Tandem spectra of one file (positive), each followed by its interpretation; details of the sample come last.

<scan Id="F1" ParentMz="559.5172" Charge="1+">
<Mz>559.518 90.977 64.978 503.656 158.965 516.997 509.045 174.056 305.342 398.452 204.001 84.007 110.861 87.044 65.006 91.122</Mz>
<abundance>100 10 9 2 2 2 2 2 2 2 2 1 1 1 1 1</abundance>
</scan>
Ion formula C34H68N2NaO2+; adduct and structure open. Another ion of the same compound would help confirm this. RT 430 s.

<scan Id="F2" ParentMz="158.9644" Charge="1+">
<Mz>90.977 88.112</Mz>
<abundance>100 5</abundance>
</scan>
Likely inorganic or metal-containing ion. This scan alone may not settle the call. (p = 0.68). RT 430 s.

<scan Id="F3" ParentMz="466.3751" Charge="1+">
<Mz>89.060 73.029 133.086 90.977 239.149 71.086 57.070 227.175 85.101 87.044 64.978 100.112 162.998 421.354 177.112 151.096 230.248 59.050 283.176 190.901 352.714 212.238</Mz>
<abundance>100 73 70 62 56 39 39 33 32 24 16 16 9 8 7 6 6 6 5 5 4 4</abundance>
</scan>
Likely formula C24H48O7 ([M+NH4]+, ion C24H52NO7+). Class: Carboxylic acids and derivatives. (p = 0.87). RT 432 s.
Ranked candidates for C24H48O7 [M+NH4]+: CCCCCCCCCCCCCC(=O)OCCOCCOCCOCCOCCO (0.07); CCCCCCCCCCCCCOCCOCCOCCOCCOCCOC=O (in silico) (0.07); CCCCCCCCCCCCOCCOCCOCCOCCOCCOC(C)=O (0.04); something else (0.82)
Peak assignments: 57.070: C4H9+; 59.050: C3H7O+; 71.086: C5H11+; 73.029: C3H5O2+; 85.101: C6H13+; 87.044: C4H7O2+; 151.096: C6H15O4+; 212.238: C14H30N+; 230.248: C14H32NO+; 239.149: C10H23O6+; 283.176: C12H27O7+; 421.354: C23H49O6+ loss of CH3NO

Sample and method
MS platform: Q Exactive
Sample metadata: run type: blank; method: C18 RP UHPLC, positive LC-MS/MS, Q Exactive
Title: Kulomo-related molecule 94NPD1
Keywords: kulomo, metabolite
